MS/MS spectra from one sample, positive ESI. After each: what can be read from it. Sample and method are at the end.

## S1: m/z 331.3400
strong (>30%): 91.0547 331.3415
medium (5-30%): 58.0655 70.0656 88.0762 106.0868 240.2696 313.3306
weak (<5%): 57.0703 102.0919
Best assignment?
Best ion formula, uncertain: C20H44NO2+. The selected precursor is its M+1 isotope peak. RT = 1.4 min Energy setting: 35.

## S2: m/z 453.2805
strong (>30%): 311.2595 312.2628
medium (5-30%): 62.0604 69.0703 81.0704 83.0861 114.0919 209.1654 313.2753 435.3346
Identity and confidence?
Ion formula C21H43NO7P+; adduct and structure open. The selected precursor is its M+1 isotope peak. RT = 1.4 min Energy setting: 35.

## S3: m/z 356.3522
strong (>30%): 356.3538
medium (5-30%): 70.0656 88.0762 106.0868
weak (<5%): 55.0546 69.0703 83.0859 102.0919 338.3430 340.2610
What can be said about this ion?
Likely n-oleyldiethanolamine, CCCCCCCCC=CCCCCCCCCN(CCO)CCO or a close isomer (C22H45NO2, [M+H]+). RT = 1.4 min Energy setting: 35.
Annotated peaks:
55.0546 = C4H7+
69.0703 = C5H9+
70.0656 = C4H8N+
83.0859 = C6H11+
88.0762 = C4H10NO+
102.0919 = C5H12NO+
106.0868 = C4H12NO2+
338.3430 = C22H44NO+ (H2O lost)
356.3538 = C22H46NO2+ (precursor)
Candidates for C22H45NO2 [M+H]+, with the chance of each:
n-oleyldiethanolamine, CCCCCCCCC=CCCCCCCCCN(CCO)CCO: 72%
none of these: 28%

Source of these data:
Source: Vibrio cholerae
Instrument: Thermo Fusion Orbitrap
Sample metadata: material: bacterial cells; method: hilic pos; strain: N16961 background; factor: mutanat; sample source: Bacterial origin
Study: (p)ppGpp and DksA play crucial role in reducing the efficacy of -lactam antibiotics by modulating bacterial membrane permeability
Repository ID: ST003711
